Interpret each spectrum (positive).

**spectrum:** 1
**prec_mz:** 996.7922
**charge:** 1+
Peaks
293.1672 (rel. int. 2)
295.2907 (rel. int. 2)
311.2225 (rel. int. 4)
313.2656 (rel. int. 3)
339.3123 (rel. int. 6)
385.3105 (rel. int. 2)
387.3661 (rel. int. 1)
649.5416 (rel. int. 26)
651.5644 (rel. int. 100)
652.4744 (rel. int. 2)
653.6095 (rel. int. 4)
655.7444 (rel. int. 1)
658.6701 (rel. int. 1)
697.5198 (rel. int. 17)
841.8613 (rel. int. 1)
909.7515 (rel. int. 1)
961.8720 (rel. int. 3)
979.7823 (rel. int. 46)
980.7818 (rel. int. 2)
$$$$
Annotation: Ion formula probably C65H106NO6+. Elutes at 65.4 min.
Assigned peaks: 651.5644 C44H75O3+

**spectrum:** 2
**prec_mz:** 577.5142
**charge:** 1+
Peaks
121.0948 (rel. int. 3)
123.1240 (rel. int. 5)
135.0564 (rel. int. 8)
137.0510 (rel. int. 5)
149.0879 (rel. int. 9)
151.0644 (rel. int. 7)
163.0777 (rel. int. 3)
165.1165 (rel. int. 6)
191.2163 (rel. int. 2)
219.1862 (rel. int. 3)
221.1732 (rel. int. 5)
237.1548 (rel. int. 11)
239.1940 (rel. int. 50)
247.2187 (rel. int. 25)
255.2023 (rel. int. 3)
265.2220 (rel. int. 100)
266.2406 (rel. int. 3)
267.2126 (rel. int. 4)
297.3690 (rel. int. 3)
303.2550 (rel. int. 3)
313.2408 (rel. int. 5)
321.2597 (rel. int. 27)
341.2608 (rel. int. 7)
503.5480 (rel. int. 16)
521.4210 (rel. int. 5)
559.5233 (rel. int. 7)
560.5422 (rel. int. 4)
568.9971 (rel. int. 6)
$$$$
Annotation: Ion formula probably C37H69O4+. A better scan would help confirm this. Elutes at 65.5 min.

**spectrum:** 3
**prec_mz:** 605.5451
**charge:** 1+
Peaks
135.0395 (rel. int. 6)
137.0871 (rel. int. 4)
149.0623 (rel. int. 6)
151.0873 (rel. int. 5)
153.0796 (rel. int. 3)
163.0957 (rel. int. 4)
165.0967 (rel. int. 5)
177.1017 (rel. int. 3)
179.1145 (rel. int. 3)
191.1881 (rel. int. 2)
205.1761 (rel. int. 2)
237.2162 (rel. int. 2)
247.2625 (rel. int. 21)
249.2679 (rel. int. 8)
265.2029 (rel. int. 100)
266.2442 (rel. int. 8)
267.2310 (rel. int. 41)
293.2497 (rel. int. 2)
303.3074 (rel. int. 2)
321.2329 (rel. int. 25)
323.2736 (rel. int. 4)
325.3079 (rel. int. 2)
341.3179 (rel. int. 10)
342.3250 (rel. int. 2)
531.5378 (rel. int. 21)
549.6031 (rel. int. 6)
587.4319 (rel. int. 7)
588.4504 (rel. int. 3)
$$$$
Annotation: Ion formula probably C39H73O4+. A better scan would help confirm this. Elutes at 65.5 min.

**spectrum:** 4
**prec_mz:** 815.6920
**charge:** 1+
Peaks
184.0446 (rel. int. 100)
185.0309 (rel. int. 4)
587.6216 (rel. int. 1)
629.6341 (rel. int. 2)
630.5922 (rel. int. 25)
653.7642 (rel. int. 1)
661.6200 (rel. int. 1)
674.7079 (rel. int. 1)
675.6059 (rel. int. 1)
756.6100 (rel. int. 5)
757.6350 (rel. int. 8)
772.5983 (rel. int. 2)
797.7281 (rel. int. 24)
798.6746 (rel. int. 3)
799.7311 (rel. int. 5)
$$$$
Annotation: Ion formula probably C47H96N2O6P+. A better scan would help confirm this. Elutes at 65.6 min.

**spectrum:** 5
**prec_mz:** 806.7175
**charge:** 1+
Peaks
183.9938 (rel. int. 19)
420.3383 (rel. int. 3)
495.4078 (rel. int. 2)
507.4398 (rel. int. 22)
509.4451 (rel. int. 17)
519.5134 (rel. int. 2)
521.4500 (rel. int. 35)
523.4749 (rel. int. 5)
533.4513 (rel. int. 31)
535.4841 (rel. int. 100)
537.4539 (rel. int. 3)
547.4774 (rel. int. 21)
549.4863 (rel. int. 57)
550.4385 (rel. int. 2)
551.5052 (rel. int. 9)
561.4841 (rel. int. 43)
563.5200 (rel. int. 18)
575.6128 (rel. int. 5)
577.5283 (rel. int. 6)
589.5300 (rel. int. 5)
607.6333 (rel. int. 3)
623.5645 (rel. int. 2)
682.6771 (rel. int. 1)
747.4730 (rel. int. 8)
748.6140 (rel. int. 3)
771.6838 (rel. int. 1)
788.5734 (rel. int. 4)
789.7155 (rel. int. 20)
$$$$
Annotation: The ion is C50H96NO6+. Elutes at 65.6 min.

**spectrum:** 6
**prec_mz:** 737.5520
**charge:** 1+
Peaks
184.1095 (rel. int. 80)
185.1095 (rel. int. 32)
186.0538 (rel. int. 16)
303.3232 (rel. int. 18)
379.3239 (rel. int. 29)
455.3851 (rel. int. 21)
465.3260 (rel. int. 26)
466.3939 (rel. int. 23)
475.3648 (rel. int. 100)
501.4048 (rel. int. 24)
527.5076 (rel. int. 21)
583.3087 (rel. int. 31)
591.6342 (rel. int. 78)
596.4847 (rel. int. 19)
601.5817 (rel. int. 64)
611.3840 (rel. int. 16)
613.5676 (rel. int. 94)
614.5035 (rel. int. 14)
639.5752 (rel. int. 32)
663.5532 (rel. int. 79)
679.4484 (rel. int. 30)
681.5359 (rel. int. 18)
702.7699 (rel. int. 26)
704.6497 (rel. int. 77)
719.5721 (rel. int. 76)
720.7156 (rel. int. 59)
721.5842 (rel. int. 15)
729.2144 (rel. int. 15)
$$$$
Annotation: Ion formula probably C42H78N2O6P+. A better scan would help confirm this. Elutes at 65.7 min.

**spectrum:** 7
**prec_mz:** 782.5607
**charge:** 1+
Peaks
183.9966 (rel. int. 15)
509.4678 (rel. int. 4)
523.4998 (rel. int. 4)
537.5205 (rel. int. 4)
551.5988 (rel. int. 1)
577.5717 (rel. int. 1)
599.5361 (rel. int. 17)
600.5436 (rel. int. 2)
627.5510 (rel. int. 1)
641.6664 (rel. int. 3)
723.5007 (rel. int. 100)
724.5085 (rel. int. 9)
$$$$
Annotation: Ion formula probably C42H82NNaO8P+. A better scan would help confirm this. Elutes at 65.8 min.

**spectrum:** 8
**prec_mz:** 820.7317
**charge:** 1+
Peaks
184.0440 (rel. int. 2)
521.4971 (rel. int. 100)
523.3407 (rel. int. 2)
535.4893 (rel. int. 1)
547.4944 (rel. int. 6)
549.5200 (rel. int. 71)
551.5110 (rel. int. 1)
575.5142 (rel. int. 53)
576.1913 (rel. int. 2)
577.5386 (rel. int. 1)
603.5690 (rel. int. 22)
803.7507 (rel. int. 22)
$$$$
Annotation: The ion is C51H98NO6+. A better scan would help confirm this. Elutes at 65.8 min.

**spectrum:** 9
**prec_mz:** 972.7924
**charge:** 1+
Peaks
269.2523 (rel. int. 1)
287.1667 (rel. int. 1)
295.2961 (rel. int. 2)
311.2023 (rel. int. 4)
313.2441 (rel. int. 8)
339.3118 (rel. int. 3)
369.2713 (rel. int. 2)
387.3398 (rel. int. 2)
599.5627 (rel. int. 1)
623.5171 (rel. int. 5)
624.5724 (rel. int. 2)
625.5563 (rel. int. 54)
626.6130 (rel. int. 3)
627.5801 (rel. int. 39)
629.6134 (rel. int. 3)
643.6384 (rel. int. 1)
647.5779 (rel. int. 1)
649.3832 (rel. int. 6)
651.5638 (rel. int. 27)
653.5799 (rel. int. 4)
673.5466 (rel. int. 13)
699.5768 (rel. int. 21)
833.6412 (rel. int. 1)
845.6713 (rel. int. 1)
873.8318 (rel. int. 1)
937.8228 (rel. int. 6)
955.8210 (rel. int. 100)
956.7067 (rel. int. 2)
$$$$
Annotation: Ion formula probably C63H106NO6+. A better scan would help confirm this. Elutes at 65.9 min.

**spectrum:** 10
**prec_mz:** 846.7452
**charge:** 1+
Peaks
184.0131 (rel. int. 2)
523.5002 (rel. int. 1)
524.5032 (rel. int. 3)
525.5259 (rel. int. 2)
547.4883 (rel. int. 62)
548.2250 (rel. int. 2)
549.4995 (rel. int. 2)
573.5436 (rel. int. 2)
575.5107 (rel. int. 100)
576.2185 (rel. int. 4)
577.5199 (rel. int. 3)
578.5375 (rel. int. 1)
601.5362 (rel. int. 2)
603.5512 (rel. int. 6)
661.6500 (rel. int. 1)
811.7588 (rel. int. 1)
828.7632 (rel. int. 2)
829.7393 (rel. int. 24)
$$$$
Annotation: Ion formula probably C53H100NO6+. Elutes at 65.9 min.

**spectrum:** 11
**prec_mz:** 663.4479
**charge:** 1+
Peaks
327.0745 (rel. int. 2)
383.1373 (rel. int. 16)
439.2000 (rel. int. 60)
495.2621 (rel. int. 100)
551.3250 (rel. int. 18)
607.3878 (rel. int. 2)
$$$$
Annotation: Likely Tris(2,4-di-tert-butylphenyl)phosphate, CC(C)(C)c1ccc(OP(=O)(Oc2ccc(C(C)(C)C)cc2C(C)(C)C)Oc2ccc(C(C)(C)C)cc2C(C)(C)C)c(C(C)(C)C)c1 or a close isomer (C42H63O4P, [M+H]+). Likely class: Organic phosphoric acids and derivatives. Elutes at 66.0 min.
Assigned peaks: 383.1373 C22H24O4P+ | 439.2000 C26H32O4P+ | 495.2621 C30H40O4P+ | 551.3250 C34H48O4P+
Ranked candidates for C42H63O4P [M+H]+: 43% Tris(2,4-di-tert-butylphenyl)phosphate, CC(C)(C)c1ccc(OP(=O)(Oc2ccc(C(C)(C)C)cc2C(C)(C)C)Oc2ccc(C(C)(C)C)cc2C(C)(C)C)c(C(C)(C)C)c1 | 3% tris(3,5-ditert-butylphenyl) phosphate, CC(C)(C)c1cc(OP(=O)(Oc2cc(C(C)(C)C)cc(C(C)(C)C)c2)Oc2cc(C(C)(C)C)cc(C(C)(C)C)c2)cc(C(C)(C)C)c1 | 54% not listed

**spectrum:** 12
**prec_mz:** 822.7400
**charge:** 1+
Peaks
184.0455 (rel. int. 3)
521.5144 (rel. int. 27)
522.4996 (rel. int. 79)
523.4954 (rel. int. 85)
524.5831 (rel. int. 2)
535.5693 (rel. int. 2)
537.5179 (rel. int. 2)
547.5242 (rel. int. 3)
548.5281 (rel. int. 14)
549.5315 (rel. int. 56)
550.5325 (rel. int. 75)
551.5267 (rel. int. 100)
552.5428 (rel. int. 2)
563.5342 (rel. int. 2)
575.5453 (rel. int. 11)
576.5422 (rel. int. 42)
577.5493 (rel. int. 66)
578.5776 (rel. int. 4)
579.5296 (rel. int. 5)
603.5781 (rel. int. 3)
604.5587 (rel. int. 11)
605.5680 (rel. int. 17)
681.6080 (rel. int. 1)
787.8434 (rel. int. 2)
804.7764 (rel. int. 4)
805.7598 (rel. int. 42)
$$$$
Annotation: Ion formula probably C51H98NO6+. What was isolated is the M+2 isotope of that ion. Elutes at 66.0 min.

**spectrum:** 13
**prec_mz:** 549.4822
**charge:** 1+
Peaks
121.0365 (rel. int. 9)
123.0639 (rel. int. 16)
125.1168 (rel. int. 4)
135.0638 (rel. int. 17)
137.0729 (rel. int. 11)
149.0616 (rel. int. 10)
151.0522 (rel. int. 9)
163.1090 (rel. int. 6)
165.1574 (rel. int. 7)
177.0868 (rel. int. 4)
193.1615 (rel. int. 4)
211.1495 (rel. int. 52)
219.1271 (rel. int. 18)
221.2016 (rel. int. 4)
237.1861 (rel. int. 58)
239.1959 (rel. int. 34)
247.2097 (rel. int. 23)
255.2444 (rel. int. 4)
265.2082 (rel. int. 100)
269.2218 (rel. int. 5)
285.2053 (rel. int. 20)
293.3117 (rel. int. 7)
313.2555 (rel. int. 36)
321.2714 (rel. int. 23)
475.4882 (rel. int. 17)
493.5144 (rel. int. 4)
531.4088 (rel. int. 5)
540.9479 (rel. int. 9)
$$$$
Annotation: Ion formula probably C35H65O4+. A better scan would help confirm this. Elutes at 66.1 min.

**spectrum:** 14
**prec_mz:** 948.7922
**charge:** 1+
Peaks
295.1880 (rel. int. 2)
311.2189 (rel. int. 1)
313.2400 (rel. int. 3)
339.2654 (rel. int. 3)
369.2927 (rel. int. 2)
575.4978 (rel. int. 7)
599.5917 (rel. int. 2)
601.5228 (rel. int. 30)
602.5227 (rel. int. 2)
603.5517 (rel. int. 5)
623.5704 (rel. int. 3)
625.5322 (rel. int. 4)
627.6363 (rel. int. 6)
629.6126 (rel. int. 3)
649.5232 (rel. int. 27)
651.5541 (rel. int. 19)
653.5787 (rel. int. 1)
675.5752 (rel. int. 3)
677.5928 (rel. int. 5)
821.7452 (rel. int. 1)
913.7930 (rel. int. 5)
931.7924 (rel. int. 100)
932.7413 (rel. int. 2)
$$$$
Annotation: Ion formula probably C61H106NO6+. A better scan would help confirm this. Elutes at 66.3 min.
Assigned peaks: 575.4978 C37H67O4+ | 603.5517 C36H75O6+ | 649.5232 C39H71NO6+• | 651.5541 C43H73NO3+• | 931.7924 C61H105NO5+•

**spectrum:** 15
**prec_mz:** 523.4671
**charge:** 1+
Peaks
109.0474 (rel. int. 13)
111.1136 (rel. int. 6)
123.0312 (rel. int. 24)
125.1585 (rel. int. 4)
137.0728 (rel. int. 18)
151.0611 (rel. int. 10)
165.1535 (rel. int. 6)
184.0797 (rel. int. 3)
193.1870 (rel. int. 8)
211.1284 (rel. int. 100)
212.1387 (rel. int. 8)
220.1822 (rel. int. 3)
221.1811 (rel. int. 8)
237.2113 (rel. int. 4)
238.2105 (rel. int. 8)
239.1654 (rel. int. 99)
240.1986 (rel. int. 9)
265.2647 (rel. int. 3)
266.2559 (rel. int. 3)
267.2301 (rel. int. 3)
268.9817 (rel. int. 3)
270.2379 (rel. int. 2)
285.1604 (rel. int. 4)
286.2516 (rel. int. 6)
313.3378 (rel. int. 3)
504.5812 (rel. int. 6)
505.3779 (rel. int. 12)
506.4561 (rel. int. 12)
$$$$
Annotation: The ion is C33H63O4+. A better scan would help confirm this. Elutes at 66.4 min.

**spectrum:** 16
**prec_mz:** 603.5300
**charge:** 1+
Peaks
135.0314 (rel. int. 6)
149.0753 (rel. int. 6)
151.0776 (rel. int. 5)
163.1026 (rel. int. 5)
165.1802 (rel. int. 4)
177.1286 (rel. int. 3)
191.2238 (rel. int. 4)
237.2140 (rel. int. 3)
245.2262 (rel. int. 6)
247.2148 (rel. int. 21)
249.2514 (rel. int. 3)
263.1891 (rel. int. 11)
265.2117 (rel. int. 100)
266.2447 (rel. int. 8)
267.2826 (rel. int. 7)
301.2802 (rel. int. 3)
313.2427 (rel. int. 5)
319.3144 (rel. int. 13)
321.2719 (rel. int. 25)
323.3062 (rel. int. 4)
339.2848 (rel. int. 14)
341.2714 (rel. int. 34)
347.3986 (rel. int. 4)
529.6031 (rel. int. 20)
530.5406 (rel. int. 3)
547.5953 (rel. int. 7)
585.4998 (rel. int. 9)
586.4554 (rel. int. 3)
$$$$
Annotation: Ion formula probably C39H71O4+. Elutes at 66.5 min.

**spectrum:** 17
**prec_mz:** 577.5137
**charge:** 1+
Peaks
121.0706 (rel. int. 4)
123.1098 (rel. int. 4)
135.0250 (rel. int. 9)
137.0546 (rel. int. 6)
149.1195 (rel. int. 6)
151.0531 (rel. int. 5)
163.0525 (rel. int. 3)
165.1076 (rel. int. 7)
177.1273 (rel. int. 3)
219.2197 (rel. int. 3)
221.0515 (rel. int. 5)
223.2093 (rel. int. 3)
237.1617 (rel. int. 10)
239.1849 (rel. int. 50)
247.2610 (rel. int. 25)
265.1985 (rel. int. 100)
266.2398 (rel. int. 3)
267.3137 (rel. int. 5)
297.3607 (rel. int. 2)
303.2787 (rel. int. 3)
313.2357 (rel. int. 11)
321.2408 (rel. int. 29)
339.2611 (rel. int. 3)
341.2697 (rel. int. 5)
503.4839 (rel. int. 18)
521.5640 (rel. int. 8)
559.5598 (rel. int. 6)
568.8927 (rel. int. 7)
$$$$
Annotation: The ion is C37H69O4+. A better scan would help confirm this. Elutes at 66.6 min.

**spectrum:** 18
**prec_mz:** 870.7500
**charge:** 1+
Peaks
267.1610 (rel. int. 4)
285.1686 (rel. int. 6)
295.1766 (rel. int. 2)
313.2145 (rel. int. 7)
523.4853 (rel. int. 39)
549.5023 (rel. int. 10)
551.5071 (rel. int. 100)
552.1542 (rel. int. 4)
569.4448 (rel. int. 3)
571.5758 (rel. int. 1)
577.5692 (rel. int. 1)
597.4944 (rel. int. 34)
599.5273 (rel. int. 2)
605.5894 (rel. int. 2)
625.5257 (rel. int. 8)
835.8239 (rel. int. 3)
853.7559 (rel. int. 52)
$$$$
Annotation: Ion formula probably C55H100NO6+. A better scan would help confirm this. Elutes at 66.6 min.

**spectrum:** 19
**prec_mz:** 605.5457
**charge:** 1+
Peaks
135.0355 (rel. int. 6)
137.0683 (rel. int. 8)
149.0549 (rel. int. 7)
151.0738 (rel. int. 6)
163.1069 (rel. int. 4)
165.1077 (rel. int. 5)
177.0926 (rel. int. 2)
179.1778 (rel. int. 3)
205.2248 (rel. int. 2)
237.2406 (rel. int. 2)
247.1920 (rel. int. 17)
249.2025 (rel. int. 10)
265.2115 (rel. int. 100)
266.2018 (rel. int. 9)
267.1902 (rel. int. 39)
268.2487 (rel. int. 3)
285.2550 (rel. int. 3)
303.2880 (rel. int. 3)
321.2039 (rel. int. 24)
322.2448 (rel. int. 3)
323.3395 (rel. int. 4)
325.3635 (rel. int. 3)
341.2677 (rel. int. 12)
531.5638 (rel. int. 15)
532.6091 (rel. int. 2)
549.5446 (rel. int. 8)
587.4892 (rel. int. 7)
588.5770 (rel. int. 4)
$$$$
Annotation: The ion is C39H73O4+. A better scan would help confirm this. Elutes at 66.6 min.

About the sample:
Sample origin: Homo sapiens
Instrument: LTQ Orbitrap Velos
Preparation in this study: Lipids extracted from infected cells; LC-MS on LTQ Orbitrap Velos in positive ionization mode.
This injection: time: 36 h post-infection; strain: 2B4; treatment: mock infection; material: cells; method: lipidomics, positive ionization, LTQ Orbitrap Velos; dose: MOI 5
Title: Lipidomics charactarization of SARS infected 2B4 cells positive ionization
